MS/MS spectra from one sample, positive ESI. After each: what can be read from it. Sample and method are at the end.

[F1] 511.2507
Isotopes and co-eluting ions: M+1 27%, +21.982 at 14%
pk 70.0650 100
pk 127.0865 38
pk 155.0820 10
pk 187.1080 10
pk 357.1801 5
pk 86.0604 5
[M+H]+ of C22H34N6O8; a weak lead is CC(NC(=O)C1CCCN1C(=O)CNC(=O)C1CC(O)CN1C(=O)C1CCCN1C(=O)CN)C(=O)O or something close to it. Class: Polypeptides. It comes off at 10.2 min. Collision energy 50.
Peak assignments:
m/z 70.0650 C4H8N+
m/z 86.0604 C4H8NO+
m/z 127.0865 C6H11N2O+
m/z 155.0820 C7H11N2O2+
m/z 187.1080 C8H15N2O3+
m/z 357.1801 C20H25N2O4+
Chance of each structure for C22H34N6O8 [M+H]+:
CC(NC(=O)C1CCCN1C(=O)CNC(=O)C1CC(O)CN1C(=O)C1CCCN1C(=O)CN)C(=O)O (0.54)
not listed (0.46)

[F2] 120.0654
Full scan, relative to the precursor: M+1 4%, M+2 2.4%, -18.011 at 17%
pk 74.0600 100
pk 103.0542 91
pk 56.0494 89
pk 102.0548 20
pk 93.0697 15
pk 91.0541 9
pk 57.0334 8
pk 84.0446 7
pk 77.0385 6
Tentatively threonine, CC(O)C(N)C(=O)O (C4H9NO3, [M+H]+). It comes off at 10.2 min. Collision energy 50.
Peak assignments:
m/z 56.0494 C3H6N+
m/z 57.0334 C3H5O+
m/z 74.0600 C3H8NO+
m/z 84.0446 C4H6NO+
m/z 102.0548 C4H8NO2+
Chance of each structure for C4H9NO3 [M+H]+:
threonine, CC(O)C(N)C(=O)O (0.59)
O=C(O)CNCCO (0.07)
not listed (0.34)

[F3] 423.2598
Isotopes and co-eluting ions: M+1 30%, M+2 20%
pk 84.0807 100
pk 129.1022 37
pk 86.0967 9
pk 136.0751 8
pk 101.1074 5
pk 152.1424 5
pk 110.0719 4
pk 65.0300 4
Ion C21H35N4O5+, likely [M+H]+ of C21H34N4O5; structure open. It comes off at 10.1 min. Collision energy 50.
Peak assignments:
m/z 84.0807 C5H10N+
m/z 86.0967 C5H12N+
m/z 101.1074 C5H13N2+
m/z 110.0719 C5H8N3+
m/z 129.1022 C6H13N2O+
m/z 136.0751 C8H10NO+
m/z 152.1424 C10H18N+
Chance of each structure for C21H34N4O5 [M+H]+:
Lys-Tyr-Leu, CC(C)CC(NC(=O)C(Cc1ccc(O)cc1)NC(=O)C(N)CCCCN)C(=O)O (0.30)
Lys-Tyr-Ile, CCC(C)C(NC(=O)C(Cc1ccc(O)cc1)NC(=O)C(N)CCCCN)C(=O)O (0.14)
not listed (0.56)

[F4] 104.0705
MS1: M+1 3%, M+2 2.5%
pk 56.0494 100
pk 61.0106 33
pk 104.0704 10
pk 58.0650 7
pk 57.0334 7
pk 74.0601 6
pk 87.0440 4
Ion C4H10NO2+, likely [M+H]+ of C4H9NO2; structure open. It comes off at 10.2 min. Collision energy 50.
Peak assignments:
m/z 56.0494 C3H6N+
m/z 57.0334 C3H5O+
m/z 58.0650 C3H8N+
m/z 74.0601 C3H8NO+
m/z 87.0440 C4H7O2+
m/z 104.0704 C4H10NO2+ precursor
Chance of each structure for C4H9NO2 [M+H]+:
(3-aminooxetan-3-yl)methanol, NC1(CO)COC1 (0.11)
not listed (0.89)

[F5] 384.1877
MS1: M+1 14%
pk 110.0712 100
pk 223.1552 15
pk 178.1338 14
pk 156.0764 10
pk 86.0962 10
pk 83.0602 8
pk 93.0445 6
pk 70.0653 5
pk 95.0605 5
[M+H]+ of C16H25N5O6; a weak lead is CC(C)CC(NC(=O)C(N)Cc1cnc[nH]1)C(=O)NC(CC(=O)O)C(=O)O or something close to it. Class: Polypeptides. It comes off at 10.1 min. Collision energy 50.
Peak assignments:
m/z 70.0653 C4H8N+
m/z 83.0602 C4H7N2+
m/z 86.0962 C5H12N+
m/z 93.0445 C5H5N2+
m/z 95.0605 C5H7N2+
m/z 110.0712 C5H8N3+
m/z 156.0764 C6H10N3O2+
m/z 178.1338 C10H16N3+
m/z 223.1552 C11H19N4O+
Chance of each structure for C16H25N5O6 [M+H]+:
CC(C)CC(NC(=O)C(N)Cc1cnc[nH]1)C(=O)NC(CC(=O)O)C(=O)O (0.11)
CCC(C)C(NC(=O)C(N)Cc1cnc[nH]1)C(=O)NC(CC(=O)O)C(=O)O (0.06)
not listed (0.83)

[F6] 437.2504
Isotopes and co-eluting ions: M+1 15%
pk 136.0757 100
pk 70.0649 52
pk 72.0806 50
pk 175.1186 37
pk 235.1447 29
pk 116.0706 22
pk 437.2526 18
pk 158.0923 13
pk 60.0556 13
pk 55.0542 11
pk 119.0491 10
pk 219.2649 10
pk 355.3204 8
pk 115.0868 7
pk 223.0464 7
[M+H]+ of C20H32N6O5; a weak lead is Tyr-Val-Arg, CC(C)C(NC(=O)C(N)Cc1ccc(O)cc1)C(=O)NC(CCCN=C(N)N)C(=O)O or something close to it. It comes off at 10.2 min. Collision energy 50.
Peak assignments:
m/z 55.0542 C4H7+
m/z 70.0649 C4H8N+
m/z 72.0806 C4H10N+
m/z 115.0868 C5H11N2O+
m/z 116.0706 C5H10NO2+
m/z 119.0491 C8H7O+
m/z 136.0757 C8H10NO+
m/z 158.0923 C6H12N3O2+
m/z 175.1186 C6H15N4O2+
m/z 223.0464 C8H7N4O4+
m/z 235.1447 C13H19N2O2+
m/z 437.2526 C20H33N6O5+ precursor
Chance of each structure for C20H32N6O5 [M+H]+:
Tyr-Val-Arg, CC(C)C(NC(=O)C(N)Cc1ccc(O)cc1)C(=O)NC(CCCN=C(N)N)C(=O)O (0.24)
not listed (0.76)

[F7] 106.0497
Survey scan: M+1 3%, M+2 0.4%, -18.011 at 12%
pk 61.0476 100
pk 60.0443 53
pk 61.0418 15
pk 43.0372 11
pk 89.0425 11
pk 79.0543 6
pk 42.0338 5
The ion is C3H8NO3+. Much of the strong signal is not assigned to this ion. It comes off at 10.2 min. Collision energy 50.

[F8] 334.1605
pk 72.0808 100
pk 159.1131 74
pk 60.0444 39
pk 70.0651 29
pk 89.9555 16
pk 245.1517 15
[M+H]+ of C13H23N3O7; a weak lead is Ser-Val-Glu, CC(C)C(NC(=O)C(N)CO)C(=O)NC(CCC(=O)O)C(=O)O or something close to it. It comes off at 10.2 min. Collision energy 50.
Peak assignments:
m/z 60.0444 C2H6NO+
m/z 70.0651 C4H8N+
m/z 72.0808 C4H10N+
m/z 159.1131 C7H15N2O2+
Chance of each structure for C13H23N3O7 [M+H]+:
Ser-Val-Glu, CC(C)C(NC(=O)C(N)CO)C(=O)NC(CCC(=O)O)C(=O)O (0.54)
not listed (0.46)

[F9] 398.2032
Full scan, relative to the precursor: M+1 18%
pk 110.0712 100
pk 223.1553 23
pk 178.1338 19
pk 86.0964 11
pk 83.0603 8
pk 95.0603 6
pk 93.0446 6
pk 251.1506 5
[M+H]+ of C17H27N5O6; a weak lead is CCC(C)C(NC(=O)C(N)Cc1cnc[nH]1)C(=O)NC(CCC(=O)O)C(=O)O or something close to it. Class: Polypeptides. It comes off at 10.2 min. Collision energy 50.
Peak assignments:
m/z 83.0603 C4H7N2+
m/z 86.0964 C5H12N+
m/z 93.0446 C5H5N2+
m/z 95.0603 C5H7N2+
m/z 110.0712 C5H8N3+
m/z 178.1338 C10H16N3+
m/z 223.1553 C11H19N4O+
m/z 251.1506 C12H19N4O2+
Chance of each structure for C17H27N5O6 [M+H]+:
CCC(C)C(NC(=O)C(N)Cc1cnc[nH]1)C(=O)NC(CCC(=O)O)C(=O)O (0.40)
CC(C)CC(NC(=O)C(N)Cc1cnc[nH]1)C(=O)NC(CCC(=O)O)C(=O)O (0.08)
not listed (0.52)

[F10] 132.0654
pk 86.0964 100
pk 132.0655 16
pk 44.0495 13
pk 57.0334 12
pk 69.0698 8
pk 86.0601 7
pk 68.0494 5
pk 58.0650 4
The ion is C5H10NO3+. Much of the strong signal is not assigned to this ion. The spectrum may be mixed. It comes off at 10.2 min. Collision energy 50.

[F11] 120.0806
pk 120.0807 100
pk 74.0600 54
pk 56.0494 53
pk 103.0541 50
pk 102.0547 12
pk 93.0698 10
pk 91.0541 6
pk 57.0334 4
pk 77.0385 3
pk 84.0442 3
The ion is C8H10N+. The spectrum may be mixed. It comes off at 10.2 min. Collision energy 50.
Peak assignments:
m/z 56.0494 C3H6N+
m/z 77.0385 C6H5+
m/z 91.0541 C7H7+
m/z 93.0698 C7H9+
m/z 103.0541 C8H7+
m/z 120.0807 C8H10N+ precursor

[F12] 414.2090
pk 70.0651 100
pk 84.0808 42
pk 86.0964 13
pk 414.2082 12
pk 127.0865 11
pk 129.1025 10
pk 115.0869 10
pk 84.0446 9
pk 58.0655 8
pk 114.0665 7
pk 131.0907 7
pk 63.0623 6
Fragments with one fitting formula: 129.1025 C6H13N2O+, 127.0865 C6H11N2O+, 115.0869 C5H11N2O+, 114.0665 C4H8N3O+, 86.0964 C5H12N+, 84.0808 C5H10N+, 84.0446 C4H6NO+, 70.0651 C4H8N+, 58.0655 C3H8N+. Possible markers: 84.0808 (lysine or pipecolate immonium), 70.0651 (proline immonium). It comes off at 10.2 min. Collision energy 50.

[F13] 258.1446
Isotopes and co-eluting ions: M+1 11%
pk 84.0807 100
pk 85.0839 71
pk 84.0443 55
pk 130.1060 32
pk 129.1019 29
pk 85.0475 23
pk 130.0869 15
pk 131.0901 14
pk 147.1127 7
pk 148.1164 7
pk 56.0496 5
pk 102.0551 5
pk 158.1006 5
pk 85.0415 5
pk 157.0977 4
Tentative composition C11H20N3O4+. It comes off at 10.2 min. Collision energy 50.
Peak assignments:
m/z 56.0496 C3H6N+
m/z 84.0443 C4H6NO+
m/z 84.0807 C5H10N+
m/z 102.0551 C4H8NO2+
m/z 129.1019 C6H13N2O+
m/z 130.0869 C6H12NO2+
m/z 147.1127 C6H15N2O2+
m/z 157.0977 C7H13N2O2+
Chance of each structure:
PyroGlu-Lys, NCCCCC(NC(=O)C1CCC(=O)N1)C(=O)O as [M+H]+ (0.16)
H-Glu-Lys-OH, NCCCCC(NC(=O)C(N)CCC(=O)O)C(=O)O as [M+H-H2O]+ (0.04)
not listed (0.80)

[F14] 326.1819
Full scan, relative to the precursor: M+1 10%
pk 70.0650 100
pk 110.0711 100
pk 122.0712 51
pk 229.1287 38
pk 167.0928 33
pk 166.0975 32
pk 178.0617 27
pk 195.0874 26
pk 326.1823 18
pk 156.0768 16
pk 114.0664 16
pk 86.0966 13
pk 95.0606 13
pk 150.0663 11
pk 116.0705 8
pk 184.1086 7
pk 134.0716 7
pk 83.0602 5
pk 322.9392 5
[M+H]+ of C14H23N5O4; a weak lead is CCC(C)C(NC(=O)C(Cc1cnc[nH]1)NC(=O)CN)C(=O)O or something close to it. Class: Polypeptides. It comes off at 10.1 min. Collision energy 50.
Peak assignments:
m/z 70.0650 C4H8N+
m/z 83.0602 C4H7N2+
m/z 86.0966 C5H12N+
m/z 95.0606 C5H7N2+
m/z 110.0711 C5H8N3+
m/z 114.0664 C4H8N3O+
m/z 116.0705 C5H10NO2+
m/z 122.0712 C6H8N3+
m/z 134.0716 C7H8N3+
m/z 150.0663 C7H8N3O+
m/z 156.0768 C6H10N3O2+
m/z 166.0975 C8H12N3O+
m/z 167.0928 C7H11N4O+
m/z 178.0617 C8H8N3O2+
m/z 184.1086 C8H14N3O2+
m/z 195.0874 C8H11N4O2+
m/z 229.1287 C9H17N4O3+
m/z 326.1823 C14H24N5O4+ precursor
Chance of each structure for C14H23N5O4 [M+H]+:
CC(C)CC(NC(=O)C(Cc1cnc[nH]1)NC(=O)CN)C(=O)O (0.11)
CCC(C)C(NC(=O)C(Cc1cnc[nH]1)NC(=O)CN)C(=O)O (0.07)
not listed (0.82)

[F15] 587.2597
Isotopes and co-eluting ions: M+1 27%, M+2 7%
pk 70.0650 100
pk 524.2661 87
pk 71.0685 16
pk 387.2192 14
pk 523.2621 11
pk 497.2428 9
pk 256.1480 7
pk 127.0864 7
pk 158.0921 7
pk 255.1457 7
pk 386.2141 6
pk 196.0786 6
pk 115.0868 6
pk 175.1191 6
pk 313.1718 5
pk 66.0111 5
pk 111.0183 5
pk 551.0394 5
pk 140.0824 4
Ion C23H39N8O8S+, likely [M+H]+ of C23H38N8O8S; structure open. This scan alone may not settle the call. It comes off at 10.2 min. Collision energy 50.
Peak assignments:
m/z 70.0650 C4H8N+
m/z 111.0183 C4H3N2O2+
m/z 115.0868 C5H11N2O+
m/z 127.0864 C6H11N2O+
m/z 140.0824 C6H10N3O+
m/z 158.0921 C6H12N3O2+
m/z 175.1191 C6H15N4O2+
m/z 255.1457 C11H19N4O3+
m/z 256.1480 C12H22N3OS+
m/z 313.1718 C10H25N4O7+
m/z 386.2141 C15H28N7O5+
m/z 523.2621 C22H35N8O7+
Chance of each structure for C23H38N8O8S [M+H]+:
CS(=O)CCC(NC(=O)C1CCC(=O)N1)C(=O)NCC(=O)N1CCCC1C(=O)NC(CCCNC(=N)N)C(=O)O (in silico) (0.11)
not listed (0.89)

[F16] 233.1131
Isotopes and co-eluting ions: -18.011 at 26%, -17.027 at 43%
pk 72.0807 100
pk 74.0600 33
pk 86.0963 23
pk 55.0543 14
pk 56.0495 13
[M+H]+ of C9H16N2O5; a weak lead is Aspartyl-Valine, CC(C)C(NC(=O)C(N)CC(=O)O)C(=O)O or something close to it. It comes off at 10.1 min. Collision energy 50.
Peak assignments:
m/z 55.0543 C4H7+
m/z 56.0495 C3H6N+
m/z 72.0807 C4H10N+
m/z 74.0600 C3H8NO+
m/z 86.0963 C5H12N+
Chance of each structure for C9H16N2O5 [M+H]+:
CC(C)C(NC(=O)CC(N)C(=O)O)C(=O)O (0.13)
Aspartyl-Valine, CC(C)C(NC(=O)C(N)CC(=O)O)C(=O)O (0.13)
not listed (0.74)

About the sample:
Species: Escherichia coli
Acquired on: Thermo Orbitrap Exploris 240
Dose: 4x MIC
Time: 0 h
Strain: clinical isolate
Material: culture supernatant
Study: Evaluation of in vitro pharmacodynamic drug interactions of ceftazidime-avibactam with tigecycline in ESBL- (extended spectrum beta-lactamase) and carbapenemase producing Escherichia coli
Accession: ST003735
